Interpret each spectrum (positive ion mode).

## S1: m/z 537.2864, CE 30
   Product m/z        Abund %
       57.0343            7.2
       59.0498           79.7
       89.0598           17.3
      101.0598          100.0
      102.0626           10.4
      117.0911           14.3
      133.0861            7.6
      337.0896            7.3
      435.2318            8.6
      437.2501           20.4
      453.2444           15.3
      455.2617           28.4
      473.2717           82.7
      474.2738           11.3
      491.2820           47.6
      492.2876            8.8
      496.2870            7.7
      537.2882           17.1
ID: Precursor loses CH2O2 to 491.2820, CH2O2 + H2O to 473.2717. By mass alone: 117.0911 C6H13O2+, 101.0598 C5H9O2+, 89.0598 C4H9O2+, 59.0498 C3H7O+, 57.0343 C3H5O+. Ranked ion formulas (unconfirmed): C33H37N4O3+ 0.29; C27H46NaO7S+ 0.11. Observed at 13.2 min.

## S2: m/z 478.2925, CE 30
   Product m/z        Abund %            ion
       59.0497            3.5
       67.0549            1.2
       69.0704            2.2
       81.0702            2.6
       83.0858            1.2
       89.0598            1.6
       95.0856            2.3
       98.0600            2.9
      101.0596            2.3
      109.1012            1.2
      122.0269            1.5
      199.1693            1.5
      306.2793          100.0    C20H36NO+
      307.2825           12.0
      324.2892            1.2
ID: Tentatively GP-NAE 18:2, CCCCCC=CCC=CCCCCCCCC(=O)NCCOP(=O)(O)OCC(O)CO or a related isomer (C23H44NO7P, [M+H]+). Observed at 13.1 min.
Chance of each structure for C23H44NO7P [M+H]+: GP-NAE 18:2, CCCCCC=CCC=CCCCCCCCC(=O)NCCOP(=O)(O)OCC(O)CO 0.67; not listed 0.33

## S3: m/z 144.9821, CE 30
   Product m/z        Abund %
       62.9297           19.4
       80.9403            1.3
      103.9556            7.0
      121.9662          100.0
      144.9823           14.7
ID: Likely inorganic or metal-containing ion. Observed at 13.1 min.

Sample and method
Instrument: Thermo Scientific Q Exactive Plus
